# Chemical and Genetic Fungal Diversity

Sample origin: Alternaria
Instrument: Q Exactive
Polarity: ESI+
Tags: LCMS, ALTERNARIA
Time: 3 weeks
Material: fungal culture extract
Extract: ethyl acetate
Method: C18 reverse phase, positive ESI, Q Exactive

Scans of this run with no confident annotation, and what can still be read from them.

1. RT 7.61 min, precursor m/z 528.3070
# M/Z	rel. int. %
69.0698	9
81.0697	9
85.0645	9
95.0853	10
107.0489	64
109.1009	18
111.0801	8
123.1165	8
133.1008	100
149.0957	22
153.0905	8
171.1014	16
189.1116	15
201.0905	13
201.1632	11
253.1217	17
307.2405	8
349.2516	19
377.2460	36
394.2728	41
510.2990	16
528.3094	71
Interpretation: Ion formula probably C34H42NO4+. This scan alone may not settle the call.
Peaks: m/z 528.3094 C34H42NO4+ (precursor); m/z 510.2990 C34H40NO3+ loss of H2O; m/z 394.2728 C26H36NO2+; m/z 377.2460 C26H33O2+; m/z 349.2516 C25H33O+; m/z 307.2405 C23H31+; m/z 253.1217 C17H17O2+; m/z 201.1632 C15H21+; m/z 201.0905 C13H13O2+; m/z 189.1116 C9H17O4+; m/z 171.1014 C9H15O3+; m/z 153.0905 C9H13O2+; m/z 149.0957 C10H13O+; m/z 133.1008 C10H13+; m/z 123.1165 C9H15+; m/z 111.0801 C7H11O+; m/z 109.1009 C8H13+; m/z 107.0489 C7H7O+; m/z 95.0853 C7H11+; m/z 85.0645 C5H9O+; m/z 81.0697 C6H9+; m/z 69.0698 C5H9+
Ranked candidates for C34H41NO4 [M+H]+: CC1=CC2(C)C3C(=O)C45C(=O)NC(O)(Cc6ccc(cc6)OC6C7C(C)CC(C)CC7C1C63)C4CC=C(C)C25 5%; Phomapyrrolidone B, CC1=CC2(C)C(=C(C)C3C4CC(C)CC(C)C4C4Oc5ccc(cc5)CC5C(O)=NC(=O)C5C(=O)C2C43)C1C 4%; CC1=CC2(C)C(=C(C)C3C4CC(C)CC(C)C4C4Oc5ccc(cc5)CC5(O)C=C(C(=O)C2C43)C(O)=N5)C1C 3%; something else 88%

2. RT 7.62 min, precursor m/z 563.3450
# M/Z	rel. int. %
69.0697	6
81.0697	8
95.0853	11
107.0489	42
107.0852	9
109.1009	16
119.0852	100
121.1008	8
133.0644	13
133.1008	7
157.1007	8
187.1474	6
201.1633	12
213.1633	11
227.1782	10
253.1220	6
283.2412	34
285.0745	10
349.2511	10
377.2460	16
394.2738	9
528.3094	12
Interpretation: C34H47N2O5+; most likely C34H43NO5 as [M+NH4]+. No structure assigned.
Peaks: m/z 528.3094 C34H42NO4+ loss of H2O + NH3; m/z 394.2738 C26H36NO2+; m/z 377.2460 C26H33O2+; m/z 349.2511 C25H33O+; m/z 285.0745 C16H13O5+; m/z 283.2412 C21H31+; m/z 253.1220 C17H17O2+; m/z 227.1782 C17H23+; m/z 213.1633 C16H21+; m/z 201.1633 C15H21+; m/z 187.1474 C14H19+; m/z 157.1007 C12H13+; m/z 133.1008 C10H13+; m/z 133.0644 C9H9O+; m/z 121.1008 C9H13+; m/z 119.0852 C9H11+; m/z 109.1009 C8H13+; m/z 107.0852 C8H11+; m/z 107.0489 C7H7O+; m/z 95.0853 C7H11+; m/z 81.0697 C6H9+; m/z 69.0697 C5H9+

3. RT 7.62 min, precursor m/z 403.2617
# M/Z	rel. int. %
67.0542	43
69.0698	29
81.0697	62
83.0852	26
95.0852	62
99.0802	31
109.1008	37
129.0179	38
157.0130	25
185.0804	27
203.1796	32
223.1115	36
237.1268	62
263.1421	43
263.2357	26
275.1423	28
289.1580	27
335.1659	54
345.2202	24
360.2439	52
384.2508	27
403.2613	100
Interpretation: Ion formula probably C28H35O2+. Another ion of the same compound would help confirm this.
Peaks: m/z 403.2613 C28H35O2+ (precursor); m/z 360.2439 C26H32O+•; m/z 345.2202 C25H29O+ loss of C3H6O; m/z 289.1580 C21H21O+; m/z 275.1423 C20H19O+; m/z 263.1421 C19H19O+; m/z 237.1268 C17H17O+; m/z 223.1115 C16H15O+; m/z 203.1796 C15H23+; m/z 109.1008 C8H13+; m/z 99.0802 C6H11O+; m/z 95.0852 C7H11+; m/z 83.0852 C6H11+; m/z 81.0697 C6H9+; m/z 69.0698 C5H9+; m/z 67.0542 C5H7+

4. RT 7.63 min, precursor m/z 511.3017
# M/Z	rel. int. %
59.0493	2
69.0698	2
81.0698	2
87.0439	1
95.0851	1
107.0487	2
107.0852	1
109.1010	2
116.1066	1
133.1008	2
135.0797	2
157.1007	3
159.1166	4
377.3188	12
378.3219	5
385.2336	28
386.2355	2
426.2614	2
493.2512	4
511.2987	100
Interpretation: Ion formula probably C29H44NaO6+.
Peaks: m/z 511.2987 C29H44NaO6+ (precursor); m/z 385.2336 C22H34NaO4+; m/z 159.1166 C12H15+; m/z 157.1007 C12H13+; m/z 135.0797 C9H11O+; m/z 133.1008 C10H13+; m/z 109.1010 C8H13+; m/z 107.0852 C8H11+; m/z 107.0487 C7H7O+; m/z 95.0851 C7H11+; m/z 87.0439 C4H7O2+; m/z 81.0698 C6H9+; m/z 69.0698 C5H9+; m/z 59.0493 C3H7O+

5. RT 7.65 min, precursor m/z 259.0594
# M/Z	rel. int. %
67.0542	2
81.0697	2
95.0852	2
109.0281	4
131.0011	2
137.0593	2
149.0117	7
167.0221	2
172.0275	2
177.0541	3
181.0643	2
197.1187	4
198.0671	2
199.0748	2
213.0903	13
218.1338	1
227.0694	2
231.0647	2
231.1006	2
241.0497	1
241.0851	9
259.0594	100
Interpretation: Ion formula C14H11O5+; adduct and structure open. This scan alone may not settle the call.

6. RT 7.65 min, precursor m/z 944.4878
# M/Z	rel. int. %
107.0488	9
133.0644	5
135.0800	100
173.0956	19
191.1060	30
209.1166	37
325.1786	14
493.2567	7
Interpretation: C57H70NO11+; most likely C57H66O11 as [M+NH4]+. No structure assigned.
Peaks: m/z 493.2567 C30H37O6+; m/z 325.1786 C21H25O3+; m/z 209.1166 C12H17O3+; m/z 191.1060 C12H15O2+; m/z 173.0956 C12H13O+; m/z 135.0800 C9H11O+; m/z 133.0644 C9H9O+; m/z 107.0488 C7H7O+
Ranked candidates for C57H66O11 [M+NH4]+: CC(C)(c1ccc(OCC(O)CO)cc1)c1ccc(OCC(O)COc2ccc(C(C)(C)c3ccc(OCC(O)COc4ccc(C(C)(C)c5ccc(OCC6CO6)cc5)cc4)cc3)cc2)cc1 (in silico) 16%; something else 84%

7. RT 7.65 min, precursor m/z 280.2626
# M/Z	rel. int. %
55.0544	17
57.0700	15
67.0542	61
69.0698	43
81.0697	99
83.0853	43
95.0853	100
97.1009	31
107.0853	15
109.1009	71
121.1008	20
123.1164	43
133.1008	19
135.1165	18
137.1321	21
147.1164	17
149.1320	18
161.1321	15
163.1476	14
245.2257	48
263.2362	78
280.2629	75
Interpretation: A weak lead: FA 18:2 amide, C18H33NO, [M+H]+.
Peaks: m/z 280.2629 C18H34NO+ (precursor); m/z 263.2362 C18H31O+ loss of NH3; m/z 245.2257 C18H29+ loss of H2O + NH3; m/z 163.1476 C12H19+; m/z 149.1320 C11H17+; m/z 147.1164 C11H15+; m/z 137.1321 C10H17+; m/z 135.1165 C10H15+; m/z 133.1008 C10H13+; m/z 123.1164 C9H15+; m/z 121.1008 C9H13+; m/z 109.1009 C8H13+; m/z 107.0853 C8H11+; m/z 97.1009 C7H13+; m/z 95.0853 C7H11+; m/z 83.0853 C6H11+; m/z 81.0697 C6H9+; m/z 69.0698 C5H9+; m/z 67.0542 C5H7+; m/z 57.0700 C4H9+; m/z 55.0544 C4H7+

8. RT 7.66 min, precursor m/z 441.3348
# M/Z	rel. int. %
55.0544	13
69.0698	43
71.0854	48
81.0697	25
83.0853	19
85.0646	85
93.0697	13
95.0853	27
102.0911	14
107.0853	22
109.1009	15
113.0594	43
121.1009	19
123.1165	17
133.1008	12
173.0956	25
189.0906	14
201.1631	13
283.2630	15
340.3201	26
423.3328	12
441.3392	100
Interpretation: By mass alone: 133.1008 C10H13+, 123.1165 C9H15+, 121.1009 C9H13+, 113.0594 C6H9O2+, 109.1009 C8H13+, 107.0853 C8H11+, 102.0911 C5H12NO+, 95.0853 C7H11+, 93.0697 C7H9+, 85.0646 C5H9O+, 83.0853 C6H11+, 81.0697 C6H9+, 71.0854 C5H11+, 69.0698 C5H9+, 55.0544 C4H7+.
